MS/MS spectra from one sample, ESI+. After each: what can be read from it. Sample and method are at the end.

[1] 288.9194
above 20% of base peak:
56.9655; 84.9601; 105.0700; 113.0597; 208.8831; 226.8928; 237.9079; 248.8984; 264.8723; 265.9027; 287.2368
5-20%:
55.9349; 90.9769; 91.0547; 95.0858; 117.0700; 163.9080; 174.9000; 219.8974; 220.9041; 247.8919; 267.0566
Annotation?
Likely inorganic or metal-containing ion. (p = 0.80). RT = 449 s

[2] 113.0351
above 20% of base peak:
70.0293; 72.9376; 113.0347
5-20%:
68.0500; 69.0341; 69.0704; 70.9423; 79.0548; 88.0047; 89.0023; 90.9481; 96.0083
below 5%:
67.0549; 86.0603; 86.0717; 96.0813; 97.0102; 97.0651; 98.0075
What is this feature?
Ion formula C4H5N2O2+; adduct and structure open. This scan alone may not settle the call. Some main peaks are unassigned, so the spectrum may be mixed. RT = 449 s

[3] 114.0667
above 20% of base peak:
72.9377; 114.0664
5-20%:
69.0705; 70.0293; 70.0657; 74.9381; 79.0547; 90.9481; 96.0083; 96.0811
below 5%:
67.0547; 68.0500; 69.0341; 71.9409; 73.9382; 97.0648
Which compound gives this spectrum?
Ion formula probably C4H8N3O+. RT = 449 s

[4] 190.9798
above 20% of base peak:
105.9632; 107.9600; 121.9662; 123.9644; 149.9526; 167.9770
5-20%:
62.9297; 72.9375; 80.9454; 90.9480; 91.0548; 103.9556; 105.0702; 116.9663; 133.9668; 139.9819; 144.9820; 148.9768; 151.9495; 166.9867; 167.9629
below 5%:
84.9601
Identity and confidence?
Likely inorganic or metal-containing ion. (p = 0.80). RT = 449 s

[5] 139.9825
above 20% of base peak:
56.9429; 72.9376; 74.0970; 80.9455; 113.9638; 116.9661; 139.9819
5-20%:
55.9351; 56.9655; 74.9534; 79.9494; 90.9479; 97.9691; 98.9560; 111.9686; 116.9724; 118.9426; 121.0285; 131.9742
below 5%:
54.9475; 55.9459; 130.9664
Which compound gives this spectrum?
Likely inorganic or metal-containing ion. (p = 0.80). RT = 449 s

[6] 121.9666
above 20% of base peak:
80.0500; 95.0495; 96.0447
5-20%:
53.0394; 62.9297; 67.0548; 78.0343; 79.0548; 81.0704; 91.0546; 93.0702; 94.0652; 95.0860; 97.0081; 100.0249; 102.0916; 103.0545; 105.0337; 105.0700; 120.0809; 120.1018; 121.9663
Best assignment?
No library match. No formula scored well. RT = 449 s

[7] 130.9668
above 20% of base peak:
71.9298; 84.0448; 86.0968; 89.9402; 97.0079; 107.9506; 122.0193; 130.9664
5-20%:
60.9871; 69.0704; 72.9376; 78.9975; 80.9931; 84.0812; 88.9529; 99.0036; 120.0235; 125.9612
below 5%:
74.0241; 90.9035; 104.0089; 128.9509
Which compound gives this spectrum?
Likely iron adduct ion: FeC2H5NO2+. (p = 0.97). RT = 450 s

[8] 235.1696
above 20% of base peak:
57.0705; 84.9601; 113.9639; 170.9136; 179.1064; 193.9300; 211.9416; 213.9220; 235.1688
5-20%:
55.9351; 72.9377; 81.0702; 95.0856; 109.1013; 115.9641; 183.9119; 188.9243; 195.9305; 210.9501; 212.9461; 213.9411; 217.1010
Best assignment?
C15H23O2+; most likely C15H22O2 as [M+H]+. No structure assigned. Some main peaks are unassigned, so the spectrum may be mixed. RT = 450 s

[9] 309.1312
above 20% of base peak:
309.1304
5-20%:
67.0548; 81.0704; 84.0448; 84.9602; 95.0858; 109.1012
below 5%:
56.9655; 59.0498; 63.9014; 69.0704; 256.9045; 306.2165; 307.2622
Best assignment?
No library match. No formula scored well. Fragments with one fitting formula: 109.1012 C8H13+, 95.0858 C7H11+, 84.0448 C4H6NO+, 81.0704 C6H9+, 69.0704 C5H9+, 67.0548 C5H7+, 59.0498 C3H7O+. RT = 450 s

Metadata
Instrument: Q Exactive Plus
Method: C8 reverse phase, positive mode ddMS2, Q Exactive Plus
Run type: pooled QC
Study: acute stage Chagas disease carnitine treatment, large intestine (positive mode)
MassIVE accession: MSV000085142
